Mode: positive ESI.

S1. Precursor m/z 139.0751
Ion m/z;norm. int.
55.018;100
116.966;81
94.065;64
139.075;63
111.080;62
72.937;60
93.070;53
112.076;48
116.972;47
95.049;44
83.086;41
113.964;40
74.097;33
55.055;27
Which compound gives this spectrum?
Ion formula C8H11O2+; adduct and structure open. tR 0.7 min.

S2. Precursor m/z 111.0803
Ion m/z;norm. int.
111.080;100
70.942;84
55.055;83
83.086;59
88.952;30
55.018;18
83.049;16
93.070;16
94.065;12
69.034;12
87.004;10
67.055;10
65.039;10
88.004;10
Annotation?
Ion formula C7H11O+; adduct and structure open. Estimated probability 1.00. tR 0.7 min.
Peak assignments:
  m/z 55.018 C3H3O+ (C4H8 lost)
  m/z 55.055 C4H7+ (C3H4O lost)
  m/z 65.039 C5H5+ (C2H6O lost)
  m/z 67.055 C5H7+ (C2H4O lost)
  m/z 69.034 C4H5O+ (C3H6 lost)
  m/z 83.049 C5H7O+ (C2H4 lost)
  m/z 83.086 C6H11+ (CO lost)
  m/z 93.070 C7H9+ (H2O lost)
  m/z 111.080 C7H11O+ precursor

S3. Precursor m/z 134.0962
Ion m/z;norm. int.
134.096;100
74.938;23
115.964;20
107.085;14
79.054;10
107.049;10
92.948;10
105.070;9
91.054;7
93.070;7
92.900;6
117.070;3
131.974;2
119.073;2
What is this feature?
Ion formula C9H12N+; adduct and structure open. tR 0.8 min.

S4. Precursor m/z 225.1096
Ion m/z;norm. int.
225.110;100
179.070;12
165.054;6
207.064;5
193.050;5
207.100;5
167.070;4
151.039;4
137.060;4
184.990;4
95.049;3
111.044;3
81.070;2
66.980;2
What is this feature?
Mass differences fit H2O to 207.100. Low-mass fragments fit 81.070 C6H9+. tR 0.8 min.

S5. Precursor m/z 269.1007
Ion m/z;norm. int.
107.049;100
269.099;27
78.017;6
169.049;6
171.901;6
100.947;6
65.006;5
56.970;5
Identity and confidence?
Mass differences fit C6H10O5 to 107.049. Low-mass fragments fit 107.049 C7H7O+. Formula candidates: C13H17O6+, score 0.16. tR 0.8 min.

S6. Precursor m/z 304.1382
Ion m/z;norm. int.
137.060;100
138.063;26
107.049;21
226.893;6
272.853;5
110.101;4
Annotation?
Low-mass fragments fit 137.060 C8H9O2+, 107.049 C7H7O+. Formula candidates: C13H22NO7+, score 0.26. tR 0.8 min.

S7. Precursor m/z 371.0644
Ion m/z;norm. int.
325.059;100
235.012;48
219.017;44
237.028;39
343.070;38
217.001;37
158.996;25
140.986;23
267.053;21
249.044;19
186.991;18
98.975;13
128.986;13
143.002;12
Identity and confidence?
Likely metal adduct ion. Estimated probability 0.85. tR 0.8 min.

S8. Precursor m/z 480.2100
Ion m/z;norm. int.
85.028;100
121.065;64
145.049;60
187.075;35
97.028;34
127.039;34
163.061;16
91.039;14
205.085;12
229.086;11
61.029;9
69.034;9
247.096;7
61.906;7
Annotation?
Low-mass fragments fit 145.049 C6H9O4+, 127.039 C6H7O3+, 121.065 C8H9O+, 97.028 C5H5O2+, 91.039 C3H7O3+, 85.028 C4H5O2+, 69.034 C4H5O+, 61.029 C2H5O2+. tR 0.8 min.

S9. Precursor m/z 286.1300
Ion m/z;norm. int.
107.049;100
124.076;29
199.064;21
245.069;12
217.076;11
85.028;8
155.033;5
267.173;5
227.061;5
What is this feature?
Low-mass fragments fit 124.076 C7H10NO+, 107.049 C7H7O+, 85.028 C4H5O2+. tR 0.8 min.

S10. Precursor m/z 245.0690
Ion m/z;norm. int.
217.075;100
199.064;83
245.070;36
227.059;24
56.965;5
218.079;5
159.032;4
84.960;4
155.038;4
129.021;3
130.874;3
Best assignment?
Likely metal adduct ion. Estimated probability 0.85. tR 0.8 min.

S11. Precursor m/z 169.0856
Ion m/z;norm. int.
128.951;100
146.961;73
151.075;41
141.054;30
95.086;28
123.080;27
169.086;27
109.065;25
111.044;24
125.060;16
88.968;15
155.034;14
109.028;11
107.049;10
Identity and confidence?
Ion formula C9H13O3+; adduct and structure open. Estimated probability 0.99. tR 0.9 min.
Peak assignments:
  m/z 95.086 C7H11+ (C2H2O3 lost)
  m/z 107.049 C7H7O+ (C2H6O2 lost)
  m/z 109.028 C6H5O2+ (C3H8O lost)
  m/z 109.065 C7H9O+ (C2H4O2 lost)
  m/z 111.044 C6H7O2+ (C3H6O lost)
  m/z 123.080 C8H11O+ (CH2O2 lost)
  m/z 125.060 C7H9O2+ (C2H4O lost)
  m/z 141.054 C7H9O3+ (C2H4 lost)
  m/z 151.075 C9H11O2+ (H2O lost)
  m/z 169.086 C9H13O3+ precursor

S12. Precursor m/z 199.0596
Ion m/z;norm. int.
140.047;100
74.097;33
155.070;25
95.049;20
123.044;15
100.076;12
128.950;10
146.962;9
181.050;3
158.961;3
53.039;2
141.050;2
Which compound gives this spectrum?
[M+H]+ of C9H10O5; probably Syringic acid, COc1cc(C(=O)O)cc(OC)c1O or a near isomer. Class: Benzene and substituted derivatives. Estimated probability 0.74. tR 0.9 min.
Peak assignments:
  m/z 95.049 C6H7O+ (C3H4O4 lost)
  m/z 123.044 C7H7O2+ (C2H4O3 lost)
  m/z 140.047 C7H8O3+•
  m/z 155.070 C8H11O3+ (CO2 lost)
Possible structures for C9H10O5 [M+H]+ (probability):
  Syringic acid, COc1cc(C(=O)O)cc(OC)c1O, p=38%
  3-Hydroxy-4,5-dimethoxybenzoic acid, COc1cc(C(=O)O)cc(O)c1OC, p=5%
  something else, p=57%

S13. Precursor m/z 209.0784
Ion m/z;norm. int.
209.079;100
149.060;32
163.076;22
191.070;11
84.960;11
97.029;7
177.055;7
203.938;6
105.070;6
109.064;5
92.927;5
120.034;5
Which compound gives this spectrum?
Low-mass fragments fit 97.029 C5H5O2+. tR 0.9 min.

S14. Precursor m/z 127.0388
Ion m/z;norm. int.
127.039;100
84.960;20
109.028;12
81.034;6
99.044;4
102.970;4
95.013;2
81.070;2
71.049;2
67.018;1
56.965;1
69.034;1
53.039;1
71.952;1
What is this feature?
Ion formula C6H7O3+; adduct and structure open. Estimated probability 1.00. tR 0.9 min.
Peak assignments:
  m/z 53.039 C4H5+ (C2H2O3 lost)
  m/z 67.018 C4H3O+ (C2H4O2 lost)
  m/z 69.034 C4H5O+ (C2H2O2 lost)
  m/z 71.049 C4H7O+ (C2O2 lost)
  m/z 81.034 C5H5O+ (CH2O2 lost)
  m/z 95.013 C5H3O2+ (CH4O lost)
  m/z 99.044 C5H7O2+ (CO lost)
  m/z 109.028 C6H5O2+ (H2O lost)
  m/z 127.039 C6H7O3+ precursor

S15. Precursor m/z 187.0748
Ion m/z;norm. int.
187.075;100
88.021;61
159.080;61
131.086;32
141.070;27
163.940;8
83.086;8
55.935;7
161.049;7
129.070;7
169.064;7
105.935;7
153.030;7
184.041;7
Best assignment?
Likely formula C12H10O2 ([M+H]+, ion C12H11O2+). Estimated probability 0.86. tR 1.0 min.
Peak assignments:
  m/z 129.070 C10H9+ (C2H2O2 lost)
  m/z 131.086 C10H11+ (C2O2 lost)
  m/z 141.070 C11H9+ (CH2O2 lost)
  m/z 159.080 C11H11O+ (CO lost)
  m/z 169.064 C12H9O+ (H2O lost)
  m/z 187.075 C12H11O2+ precursor
Possible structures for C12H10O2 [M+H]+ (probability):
  2,3-Dimethyl-1,4-naphthoquinone, CC1=C(C)C(=O)c2ccccc2C1=O, p=19%
  Eutypine, C=C(C)C#Cc1cc(C=O)ccc1O, p=8%
  3,8-Dimethyl-1,2-naphthoquinone, CC1=Cc2cccc(C)c2C(=O)C1=O, p=5%
  something else, p=68%

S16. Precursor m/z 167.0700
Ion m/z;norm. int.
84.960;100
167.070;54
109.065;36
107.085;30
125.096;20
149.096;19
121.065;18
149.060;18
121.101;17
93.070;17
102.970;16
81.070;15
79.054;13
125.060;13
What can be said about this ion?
Likely formula C9H10O3 ([M+H]+, ion C9H11O3+). tR 1.0 min.

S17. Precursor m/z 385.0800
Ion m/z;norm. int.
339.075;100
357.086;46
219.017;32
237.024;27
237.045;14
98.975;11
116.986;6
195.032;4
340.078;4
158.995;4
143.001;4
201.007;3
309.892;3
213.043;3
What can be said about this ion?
Mass differences fit CO to 357.086, CH2O2 to 339.075. tR 1.0 min.

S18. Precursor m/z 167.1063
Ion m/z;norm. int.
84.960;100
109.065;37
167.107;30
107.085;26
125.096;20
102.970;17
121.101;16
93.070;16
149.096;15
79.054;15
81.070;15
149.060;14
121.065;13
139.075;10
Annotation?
Likely formula C10H14O2 ([M+H]+, ion C10H15O2+). Estimated probability 0.82. tR 1.0 min.
Peak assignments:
  m/z 79.054 C6H7+ (C4H8O2 lost)
  m/z 81.070 C6H9+ (C4H6O2 lost)
  m/z 93.070 C7H9+ (C3H6O2 lost)
  m/z 107.085 C8H11+ (C2H4O2 lost)
  m/z 109.065 C7H9O+ (C3H6O lost)
  m/z 121.065 C8H9O+ (C2H6O lost)
  m/z 121.101 C9H13+ (CH2O2 lost)
  m/z 125.096 C8H13O+ (C2H2O lost)
  m/z 139.075 C8H11O2+ (C2H4 lost)
  m/z 149.096 C10H13O+ (H2O lost)
  m/z 167.107 C10H15O2+ precursor

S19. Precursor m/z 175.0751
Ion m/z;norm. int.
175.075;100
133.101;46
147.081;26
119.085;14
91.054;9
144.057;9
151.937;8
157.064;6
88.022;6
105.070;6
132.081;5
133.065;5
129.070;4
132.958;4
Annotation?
Ion formula C11H11O2+; adduct and structure open. Estimated probability 0.96. tR 1.0 min.
Peak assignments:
  m/z 91.054 C7H7+ (C4H4O2 lost)
  m/z 105.070 C8H9+ (C3H2O2 lost)
  m/z 119.085 C9H11+ (C2O2 lost)
  m/z 129.070 C10H9+ (CH2O2 lost)
  m/z 133.065 C9H9O+ (C2H2O lost)
  m/z 144.057 C10H8O+•
  m/z 147.081 C10H11O+ (CO lost)
  m/z 157.064 C11H9O+ (H2O lost)
  m/z 175.075 C11H11O2+ precursor

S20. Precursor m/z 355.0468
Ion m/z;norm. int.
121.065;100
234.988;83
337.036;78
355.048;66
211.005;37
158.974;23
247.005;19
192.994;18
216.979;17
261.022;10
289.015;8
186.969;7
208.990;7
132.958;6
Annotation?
Mass differences fit H2O to 337.036, C6H10O5 to 192.994. Low-mass fragments fit 121.065 C8H9O+. tR 1.0 min.

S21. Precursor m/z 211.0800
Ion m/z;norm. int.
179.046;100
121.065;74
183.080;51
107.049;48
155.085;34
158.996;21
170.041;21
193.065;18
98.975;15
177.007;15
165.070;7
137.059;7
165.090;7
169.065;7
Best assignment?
Low-mass fragments fit 121.065 C8H9O+, 107.049 C7H7O+. tR 1.0 min.

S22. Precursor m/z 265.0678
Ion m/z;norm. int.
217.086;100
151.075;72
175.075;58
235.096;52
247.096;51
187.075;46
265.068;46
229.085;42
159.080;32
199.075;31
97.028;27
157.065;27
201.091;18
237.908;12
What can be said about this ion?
Ion formula C11H14NaO6+; adduct and structure open. Another ion of the same compound would help confirm this. Some main peaks are unassigned, so the spectrum may be mixed. tR 1.2 min.

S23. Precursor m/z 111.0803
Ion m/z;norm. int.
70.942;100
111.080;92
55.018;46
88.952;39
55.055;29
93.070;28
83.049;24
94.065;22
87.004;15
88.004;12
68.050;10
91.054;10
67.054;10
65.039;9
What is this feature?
Best ion formula, uncertain: C7H11O+. tR 1.2 min.

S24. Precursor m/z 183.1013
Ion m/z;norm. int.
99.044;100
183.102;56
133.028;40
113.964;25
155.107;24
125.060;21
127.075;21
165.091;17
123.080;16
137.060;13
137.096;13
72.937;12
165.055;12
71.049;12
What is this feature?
Likely formula C10H14O3 ([M+H]+, ion C10H15O3+). Estimated probability 0.81. tR 1.4 min.
Peak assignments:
  m/z 71.049 C4H7O+ (C6H8O2 lost)
  m/z 99.044 C5H7O2+ (C5H8O lost)
  m/z 123.080 C8H11O+ (C2H4O2 lost)
  m/z 125.060 C7H9O2+ (C3H6O lost)
  m/z 127.075 C7H11O2+ (C3H4O lost)
  m/z 137.060 C8H9O2+ (C2H6O lost)
  m/z 137.096 C9H13O+ (CH2O2 lost)
  m/z 155.107 C9H15O2+ (CO lost)
  m/z 165.091 C10H13O2+ (H2O lost)
  m/z 183.102 C10H15O3+ precursor

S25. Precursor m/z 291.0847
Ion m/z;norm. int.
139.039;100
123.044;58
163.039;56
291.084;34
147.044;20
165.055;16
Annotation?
Best ion formula, uncertain: C14H12N4NaO2+. Estimated probability 0.56. tR 1.4 min.
Peak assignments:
  m/z 123.044 C7H7O2+ (C7H5N4Na lost)
  m/z 139.039 C8H6NNa+•
  m/z 147.044 C9H7O2+ (C5H5N4Na lost)
  m/z 163.039 C10H6NNa+•
  m/z 165.055 C10H8NNa+•
  m/z 291.084 C14H12N4NaO2+ precursor

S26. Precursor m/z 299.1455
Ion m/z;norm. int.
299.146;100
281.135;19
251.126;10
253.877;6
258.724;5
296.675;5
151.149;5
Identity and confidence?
Best ion formula, uncertain: C13H24NaO6+. Estimated probability 0.64. tR 1.5 min.
Peak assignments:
  m/z 151.149 C11H19+ (C2H5NaO6 lost)
  m/z 251.126 C12H20NaO4+ (CH4O2 lost)
  m/z 281.135 C13H22NaO5+ (H2O lost)
  m/z 299.146 C13H24NaO6+ precursor

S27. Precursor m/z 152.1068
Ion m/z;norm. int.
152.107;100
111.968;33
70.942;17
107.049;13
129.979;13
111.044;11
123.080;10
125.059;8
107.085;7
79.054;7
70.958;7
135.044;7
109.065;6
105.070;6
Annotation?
Likely formula C9H13NO ([M+H]+, ion C9H14NO+). tR 1.5 min.

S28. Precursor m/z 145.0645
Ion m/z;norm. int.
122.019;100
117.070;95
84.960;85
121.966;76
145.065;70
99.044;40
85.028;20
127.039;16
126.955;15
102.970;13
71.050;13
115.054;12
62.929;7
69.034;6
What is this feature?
Best ion formula, uncertain: C10H9O+. The call may need more than this one scan. tR 1.6 min.

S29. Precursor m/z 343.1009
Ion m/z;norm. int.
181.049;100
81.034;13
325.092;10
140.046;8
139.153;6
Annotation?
Tentatively COc1cc(C(=O)OCC2OC(O)C(O)C(O)C2O)cc(OC)c1O or a related isomer (C15H20O10, [M+H-H2O]+). Class: Tannins. Estimated probability 0.64. tR 1.6 min.
Peak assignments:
  m/z 81.034 C5H5O+
  m/z 181.049 C9H9O4+ (C6H10O5 lost)
  m/z 325.092 C15H17O8+ (H2O lost)
Possible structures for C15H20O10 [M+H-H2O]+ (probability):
  COc1cc(C(=O)OCC2OC(O)C(O)C(O)C2O)cc(OC)c1O, p=64%
  Benzoic acid + 1O, 2MeO, O-Hex, COc1cc(C(=O)OC2OC(CO)C(O)C(O)C2O)cc(OC)c1O, p=4%
  something else, p=32%

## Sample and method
MS platform: Q Exactive
Preparation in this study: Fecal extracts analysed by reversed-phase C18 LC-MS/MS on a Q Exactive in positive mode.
Run type: medium control
Title: ONR Primary - Rat - fecal
Repository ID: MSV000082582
